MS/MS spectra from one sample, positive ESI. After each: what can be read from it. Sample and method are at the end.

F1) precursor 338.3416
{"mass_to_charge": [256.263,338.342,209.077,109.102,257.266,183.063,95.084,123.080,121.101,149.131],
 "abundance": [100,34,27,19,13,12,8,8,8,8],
 "label": ["C16H34NO+ (loss of C6H10)","C22H44NO+ precursor","","","","","C7H11+","C8H11O+","C9H13+",""]}
Interpretation: Likely formula C22H43NO ([M+H]+, ion C22H44NO+). Estimated probability 0.76. RT = 6.7 min

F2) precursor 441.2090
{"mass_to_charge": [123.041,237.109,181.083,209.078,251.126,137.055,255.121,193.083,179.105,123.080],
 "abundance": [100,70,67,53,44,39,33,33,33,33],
 "label": ["C5H8NaO2+","C11H18NaO4+","C8H14NaO3+","C9H14NaO4+","C12H20NaO4+ (loss of C8H14O5)","","","C9H14NaO3+","C11H15O2+","C8H11O+"]}
Interpretation: Likely formula C20H34O9 ([M+Na]+, ion C20H34NaO9+). A better scan would help confirm this. Estimated probability 0.81. RT = 6.7 min

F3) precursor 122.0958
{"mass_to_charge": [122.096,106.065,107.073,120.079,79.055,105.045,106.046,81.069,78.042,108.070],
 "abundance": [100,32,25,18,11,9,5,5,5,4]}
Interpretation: Fragments with one fitting formula: 106.065 C7H8N+, 81.069 C6H9+. No confident formula. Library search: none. RT = 6.6 min

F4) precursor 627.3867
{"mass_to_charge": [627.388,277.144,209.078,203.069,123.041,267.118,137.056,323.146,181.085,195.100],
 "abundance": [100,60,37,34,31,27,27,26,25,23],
 "label": ["C35H56NaO8+ precursor","","C9H14NaO4+","C12H11O3+","C5H8NaO2+","","","C15H24NaO6+","C10H13O3+","C9H16NaO3+"]}
Interpretation: Ion formula probably C35H56NaO8+. Estimated probability 0.53. RT = 6.6 min

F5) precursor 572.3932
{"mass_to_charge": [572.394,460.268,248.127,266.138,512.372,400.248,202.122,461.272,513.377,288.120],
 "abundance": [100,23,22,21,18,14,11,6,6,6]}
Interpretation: Neutral losses: C2H4O2 to 512.372. No confident formula. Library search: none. RT = 6.8 min

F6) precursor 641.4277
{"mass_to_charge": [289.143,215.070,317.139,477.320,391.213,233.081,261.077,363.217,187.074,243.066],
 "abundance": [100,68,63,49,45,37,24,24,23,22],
 "label": ["C17H21O4+","C13H11O3+","C18H21O5+","C28H45O6+ (loss of C7H16O4)","","C13H13O4+","","C21H31O5+","C12H11O2+",""]}
Interpretation: Ion formula probably C35H61O10+. Another ion of the same compound would help confirm this. Estimated probability 0.70. RT = 6.8 min

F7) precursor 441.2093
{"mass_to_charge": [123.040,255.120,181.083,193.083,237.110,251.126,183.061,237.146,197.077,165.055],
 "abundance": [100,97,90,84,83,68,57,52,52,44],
 "label": ["","C11H20NaO5+ (loss of C9H14O4)","C8H14NaO3+","C9H14NaO3+","C11H18NaO4+","C12H20NaO4+ (loss of C8H14O5)","","C12H22NaO3+","C8H14NaO4+","C9H9O3+"]}
Interpretation: Likely formula C20H34O9 ([M+Na]+, ion C20H34NaO9+). A better scan would help confirm this. Estimated probability 0.80. RT = 7.0 min

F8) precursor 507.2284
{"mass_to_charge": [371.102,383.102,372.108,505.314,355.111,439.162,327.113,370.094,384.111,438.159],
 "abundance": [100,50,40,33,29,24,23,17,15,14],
 "label": ["C22H15N2O4+ (loss of C10H16)","C23H15N2O4+ (loss of C9H16)","","","","","C21H15N2O2+ (loss of C11H16O2)","C22H14N2O4+•","C23H16N2O4+•","C32H22O2+•"]}
Interpretation: Ion formula probably C32H31N2O4+. Estimated probability 0.76. RT = 5.8 min.
Ranked candidates for C32H30N2O4 [M+H]+: 0.11 Asterriquinone, C=CC(C)(C)n1cc(C2=C(O)C(=O)C(c3cn(C(C)(C)C=C)c4ccccc34)=C(O)C2=O)c2ccccc21; 0.07 Demethylasterriquinone B1, C=CC(C)(C)c1[nH]c2ccccc2c1C1=C(O)C(=O)C(c2c[nH]c3c(CC=C(C)C)cccc23)=C(O)C1=O; 0.04 C=CC(C)(C)n1cc(C2=C(O)C(=O)C(c3cc4ccccc4n3C(C)(C)C=C)=C(O)C2=O)c2ccccc21; 0.03 isoARQ, C=CC(C)(C)n1cc(C2=C(O)C(=O)C(c3c(CC=C(C)C)[nH]c4ccccc34)=C(O)C2=O)c2ccccc21; 0.75 none of these

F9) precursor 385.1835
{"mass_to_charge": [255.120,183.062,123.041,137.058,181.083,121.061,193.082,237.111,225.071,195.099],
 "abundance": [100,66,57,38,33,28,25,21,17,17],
 "label": ["C11H20NaO5+ (loss of C6H10O3)","C7H12NaO4+","C5H8NaO2+","","C8H14NaO3+","C6H10NaO+","C9H14NaO3+ (loss of C8H16O5)","","","C9H16NaO3+ (loss of C8H14O5)"]}
Interpretation: Ion formula probably C17H30NaO8+. Estimated probability 0.60. RT = 6.8 min

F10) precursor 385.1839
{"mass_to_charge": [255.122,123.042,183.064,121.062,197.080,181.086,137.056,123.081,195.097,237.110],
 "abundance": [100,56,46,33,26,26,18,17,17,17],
 "label": ["C13H19O5+ (loss of C4H11NaO3)","C5H8NaO2+","C9H11O4+","C6H10NaO+","C10H13O4+ (loss of C7H17NaO4)","C10H13O3+","","C8H11O+","","C11H18NaO4+ (loss of C6H12O4)"]}
Interpretation: Ion formula probably C17H30NaO8+. Estimated probability 0.60. RT = 6.8 min

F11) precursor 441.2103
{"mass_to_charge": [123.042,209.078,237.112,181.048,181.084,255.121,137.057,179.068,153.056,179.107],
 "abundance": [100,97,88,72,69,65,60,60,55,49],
 "label": ["C5H8NaO2+","C9H14NaO4+","C13H17O4+","","C8H14NaO3+","C13H19O5+ (loss of C7H15NaO4)","C6H10NaO2+","C8H12NaO3+","","C11H15O2+"]}
Interpretation: Likely formula C20H34O9 ([M+Na]+, ion C20H34NaO9+). A better scan would help confirm this. Estimated probability 0.75. RT = 6.6 min

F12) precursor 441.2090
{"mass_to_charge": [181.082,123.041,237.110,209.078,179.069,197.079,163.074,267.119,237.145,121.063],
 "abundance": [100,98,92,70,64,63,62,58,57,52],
 "label": ["","C5H8NaO2+","C11H18NaO4+","C9H14NaO4+","","","","C12H20NaO5+ (loss of C8H14O4)","C12H22NaO3+",""]}
Interpretation: Likely formula C20H34O9 ([M+Na]+, ion C20H34NaO9+). A better scan would help confirm this. Estimated probability 0.80. RT = 6.5 min

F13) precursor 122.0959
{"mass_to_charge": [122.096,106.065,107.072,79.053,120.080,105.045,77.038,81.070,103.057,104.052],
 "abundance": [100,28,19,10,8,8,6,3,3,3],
 "label": ["C8H12N+ precursor","C7H8N+ (loss of CH4)","C7H9N+•","C6H7+ (loss of C2H5N)","","","C6H5+ (loss of C2H7N)","C6H9+ (loss of C2H3N)","",""]}
Interpretation: Likely formula C8H11N ([M+H]+, ion C8H12N+). Estimated probability 0.88. RT = 6.9 min.
Ranked candidates for C8H11N [M+H]+: 0.21 2,4,6-Trimethylpyridine, Cc1cc(C)nc(C)c1; 0.04 3,5-Xylidine, Cc1cc(C)cc(N)c1; 0.03 2,3-Xylidine, Cc1cccc(N)c1C; 0.03 2,4-Dimethylaniline, Cc1ccc(N)c(C)c1; 0.69 none of these

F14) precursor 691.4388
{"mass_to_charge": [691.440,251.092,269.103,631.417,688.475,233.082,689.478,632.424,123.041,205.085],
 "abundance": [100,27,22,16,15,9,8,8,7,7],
 "label": ["C37H64NaO10+ precursor","C13H15O5+","","C35H60NaO8+ (loss of C2H4O2)","","","","C35H61NaO8+•","C5H8NaO2+","C12H13O3+"]}
Interpretation: Likely formula C37H64O10 ([M+Na]+, ion C37H64NaO10+). Estimated probability 0.75. RT = 7.0 min

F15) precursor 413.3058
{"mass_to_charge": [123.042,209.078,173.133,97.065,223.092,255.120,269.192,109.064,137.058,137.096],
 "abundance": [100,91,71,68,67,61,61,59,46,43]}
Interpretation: The ion is C27H41O3+. A better scan would help confirm this. RT = 6.3 min

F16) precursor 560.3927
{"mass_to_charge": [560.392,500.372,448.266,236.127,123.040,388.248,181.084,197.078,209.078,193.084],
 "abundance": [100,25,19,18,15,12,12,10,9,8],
 "label": ["C31H55NNaO6+ precursor","","C23H39NNaO6+ (loss of C8H16)","C13H18NO3+","","","C8H14NaO3+","C8H14NaO4+","C9H14NaO4+",""]}
Interpretation: Ion formula probably C31H55NNaO6+. A better scan would help confirm this. Estimated probability 0.72. RT = 6.7 min

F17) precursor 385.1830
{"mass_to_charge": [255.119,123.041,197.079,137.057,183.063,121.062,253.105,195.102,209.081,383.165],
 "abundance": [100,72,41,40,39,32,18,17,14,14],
 "label": ["C11H20NaO5+ (loss of C6H10O3)","C5H8NaO2+","C8H14NaO4+ (loss of C9H16O4)","C6H10NaO2+","C7H12NaO4+","C6H10NaO+","","C11H15O3+ (loss of C6H15NaO5)","C11H13O4+ (loss of C6H17NaO4)",""]}
Interpretation: Ion formula probably C17H30NaO8+. Estimated probability 0.60. RT = 6.9 min

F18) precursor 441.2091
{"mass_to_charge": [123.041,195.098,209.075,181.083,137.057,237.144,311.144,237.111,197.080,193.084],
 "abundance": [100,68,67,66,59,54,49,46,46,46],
 "label": ["C5H8NaO2+","C9H16NaO3+","","C8H14NaO3+","C6H10NaO2+","","","C13H17O4+","C10H13O4+",""]}
Interpretation: Likely formula C20H34O9 ([M+Na]+, ion C20H34NaO9+). A better scan would help confirm this. Estimated probability 0.81. RT = 6.2 min

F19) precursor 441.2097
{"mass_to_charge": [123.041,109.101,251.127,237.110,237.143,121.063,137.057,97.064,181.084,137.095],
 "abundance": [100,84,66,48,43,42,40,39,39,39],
 "label": ["C5H8NaO2+","C8H13+","C14H19O4+ (loss of C6H15NaO5)","C11H18NaO4+","","C6H10NaO+","C6H10NaO2+","C6H9O+","","C9H13O+"]}
Interpretation: Likely formula C20H34O9 ([M+Na]+, ion C20H34NaO9+). A better scan would help confirm this. Estimated probability 0.79. RT = 6.2 min

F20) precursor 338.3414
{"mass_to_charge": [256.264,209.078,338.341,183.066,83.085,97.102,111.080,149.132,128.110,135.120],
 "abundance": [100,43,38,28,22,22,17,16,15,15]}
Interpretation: Ion formula probably C22H44NO+. RT = 6.8 min

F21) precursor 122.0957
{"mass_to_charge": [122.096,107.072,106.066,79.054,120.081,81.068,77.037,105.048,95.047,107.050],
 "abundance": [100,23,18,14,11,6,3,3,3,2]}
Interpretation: Neutral losses: C2H7N to 77.037. Fragments with one fitting formula: 79.054 C6H7+. No confident formula. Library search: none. RT = 6.9 min

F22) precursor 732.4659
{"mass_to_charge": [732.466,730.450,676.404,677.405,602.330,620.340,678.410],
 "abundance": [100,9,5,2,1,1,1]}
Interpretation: Candidate ion formulas, none certain: C34H71NO13P+, score 0.24; C39H67NNaO10+, score 0.18. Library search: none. RT = 6.6 min

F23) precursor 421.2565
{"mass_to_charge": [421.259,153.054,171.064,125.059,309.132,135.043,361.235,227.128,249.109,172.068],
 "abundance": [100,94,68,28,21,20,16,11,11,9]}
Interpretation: Neutral losses: C2H4O2 to 361.235. Fragments with one fitting formula: 153.054 C8H9O3+, 125.059 C7H9O2+. No confident formula. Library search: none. RT = 6.1 min

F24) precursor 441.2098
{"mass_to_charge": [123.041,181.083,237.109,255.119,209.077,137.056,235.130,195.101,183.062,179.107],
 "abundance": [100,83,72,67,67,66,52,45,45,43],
 "label": ["C5H8NaO2+","C8H14NaO3+","C11H18NaO4+","C11H20NaO5+ (loss of C9H14O4)","C9H14NaO4+","C6H10NaO2+","C12H20NaO3+","C11H15O3+","C7H12NaO4+","C11H15O2+"]}
Interpretation: Likely formula C20H34O9 ([M+Na]+, ion C20H34NaO9+). A better scan would help confirm this. Estimated probability 0.81. RT = 6.6 min

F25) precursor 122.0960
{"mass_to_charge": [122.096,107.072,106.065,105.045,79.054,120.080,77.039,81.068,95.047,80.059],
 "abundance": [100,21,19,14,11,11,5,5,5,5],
 "label": ["C8H12N+ precursor","C7H9N+•","C7H8N+ (loss of CH4)","","C6H7+ (loss of C2H5N)","","","","",""]}
Interpretation: Likely formula C8H11N ([M+H]+, ion C8H12N+). Estimated probability 0.89. RT = 7.0 min.
Ranked candidates for C8H11N [M+H]+: 0.21 2,4,6-Trimethylpyridine, Cc1cc(C)nc(C)c1; 0.04 3,5-Xylidine, Cc1cc(C)cc(N)c1; 0.03 2,3-Xylidine, Cc1cccc(N)c1C; 0.03 2,4-Dimethylaniline, Cc1ccc(N)c(C)c1; 0.69 none of these

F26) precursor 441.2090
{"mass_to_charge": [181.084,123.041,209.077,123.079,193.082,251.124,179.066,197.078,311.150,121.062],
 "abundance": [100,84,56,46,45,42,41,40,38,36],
 "label": ["C8H14NaO3+","C5H8NaO2+","","C8H11O+","C9H14NaO3+","C12H20NaO4+ (loss of C8H14O5)","","C8H14NaO4+","","C6H10NaO+"]}
Interpretation: Likely formula C20H34O9 ([M+Na]+, ion C20H34NaO9+). A better scan would help confirm this. Estimated probability 0.80. RT = 6.5 min

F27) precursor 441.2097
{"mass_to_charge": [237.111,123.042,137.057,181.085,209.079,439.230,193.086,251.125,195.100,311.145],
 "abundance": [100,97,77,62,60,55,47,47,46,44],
 "label": ["","C5H8NaO2+","C6H10NaO2+","C10H13O3+","C9H14NaO4+","","C11H13O3+","C12H20NaO4+ (loss of C8H14O5)","C9H16NaO3+","C14H24NaO6+ (loss of C6H10O3)"]}
Interpretation: Likely formula C20H34O9 ([M+Na]+, ion C20H34NaO9+). A better scan would help confirm this. Estimated probability 0.80. RT = 6.4 min

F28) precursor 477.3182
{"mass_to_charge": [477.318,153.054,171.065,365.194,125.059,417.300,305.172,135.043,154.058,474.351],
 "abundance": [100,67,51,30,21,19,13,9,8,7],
 "label": ["C26H46NaO6+ precursor","C8H9O3+","C8H11O4+","C18H30NaO6+ (loss of C8H16)","C7H9O2+","C26H41O4+ (loss of H5NaO2)","C16H26NaO4+ (loss of C10H20O2)","C8H7O2+","",""]}
Interpretation: Likely formula C26H46O6 ([M+Na]+, ion C26H46NaO6+). Estimated probability 0.89. RT = 6.7 min.
Ranked candidates for C26H46O6 [M+Na]+: 0.06 CCCCC(CC)COC(=O)C1CCC(OC(C)=O)CC1C(=O)OCC(CC)CCCC (in silico); 0.04 CCCCC(CC)COC(=O)C1CC(OC(C)=O)CC(C(=O)OCC(CC)CCCC)C1 (in silico); 0.90 none of these

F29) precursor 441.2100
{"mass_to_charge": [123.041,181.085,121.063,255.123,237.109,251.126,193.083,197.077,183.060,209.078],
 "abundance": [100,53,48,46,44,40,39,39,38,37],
 "label": ["C5H8NaO2+","C10H13O3+","C6H10NaO+","C13H19O5+ (loss of C7H15NaO4)","C11H18NaO4+","C12H20NaO4+ (loss of C8H14O5)","C9H14NaO3+","C8H14NaO4+","","C9H14NaO4+"]}
Interpretation: Likely formula C20H34O9 ([M+Na]+, ion C20H34NaO9+). A better scan would help confirm this. Estimated probability 0.76. RT = 7.0 min

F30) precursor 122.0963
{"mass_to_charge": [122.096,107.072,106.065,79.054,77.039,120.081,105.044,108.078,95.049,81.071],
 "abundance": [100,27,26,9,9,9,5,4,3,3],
 "label": ["C8H12N+ precursor","C7H9N+•","C7H8N+ (loss of CH4)","C6H7+ (loss of C2H5N)","C6H5+ (loss of C2H7N)","","","","","C6H9+ (loss of C2H3N)"]}
Interpretation: Likely formula C8H11N ([M+H]+, ion C8H12N+). Estimated probability 0.89. RT = 6.9 min.
Ranked candidates for C8H11N [M+H]+: 0.21 2,4,6-Trimethylpyridine, Cc1cc(C)nc(C)c1; 0.04 3,5-Xylidine, Cc1cc(C)cc(N)c1; 0.03 2,3-Xylidine, Cc1cccc(N)c1C; 0.03 2,4-Dimethylaniline, Cc1ccc(N)c(C)c1; 0.69 none of these

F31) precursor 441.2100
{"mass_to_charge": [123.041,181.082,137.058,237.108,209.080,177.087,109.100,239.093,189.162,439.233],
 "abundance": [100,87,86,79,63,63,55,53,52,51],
 "label": ["C5H8NaO2+","","C6H10NaO2+","","C11H13O4+","C9H14NaO2+","C8H13+","","",""]}
Interpretation: Likely formula C20H34O9 ([M+Na]+, ion C20H34NaO9+). A better scan would help confirm this. Estimated probability 0.80. RT = 6.5 min

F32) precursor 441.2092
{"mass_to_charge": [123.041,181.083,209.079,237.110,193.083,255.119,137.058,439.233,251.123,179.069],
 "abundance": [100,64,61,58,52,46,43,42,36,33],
 "label": ["C5H8NaO2+","C8H14NaO3+","C11H13O4+","C11H18NaO4+","C9H14NaO3+","C11H20NaO5+ (loss of C9H14O4)","C6H10NaO2+","","","C10H11O3+"]}
Interpretation: Likely formula C20H34O9 ([M+Na]+, ion C20H34NaO9+). A better scan would help confirm this. Estimated probability 0.81. RT = 6.9 min

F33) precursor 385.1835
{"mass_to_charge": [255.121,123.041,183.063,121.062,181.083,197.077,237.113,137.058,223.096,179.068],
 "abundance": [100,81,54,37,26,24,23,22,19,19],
 "label": ["C11H20NaO5+ (loss of C6H10O3)","C5H8NaO2+","C7H12NaO4+","C6H10NaO+","C8H14NaO3+","","","C6H10NaO2+","","C8H12NaO3+"]}
Interpretation: Ion formula probably C17H30NaO8+. Estimated probability 0.60. RT = 6.9 min

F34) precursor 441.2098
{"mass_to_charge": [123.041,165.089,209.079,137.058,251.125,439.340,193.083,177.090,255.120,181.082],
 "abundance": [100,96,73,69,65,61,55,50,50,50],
 "label": ["C5H8NaO2+","C8H14NaO2+","C9H14NaO4+","C8H9O2+","C12H20NaO4+ (loss of C8H14O5)","","C9H14NaO3+","C11H13O2+","C11H20NaO5+ (loss of C9H14O4)",""]}
Interpretation: Likely formula C20H34O9 ([M+Na]+, ion C20H34NaO9+). A better scan would help confirm this. Estimated probability 0.81. RT = 6.7 min

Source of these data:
Species: Aspergillus fimeti
Acquired on: impact HD
Preparation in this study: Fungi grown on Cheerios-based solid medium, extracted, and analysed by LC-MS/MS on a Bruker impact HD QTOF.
This injection: material: fungal culture extract; medium: Cheerios-based medium
Project: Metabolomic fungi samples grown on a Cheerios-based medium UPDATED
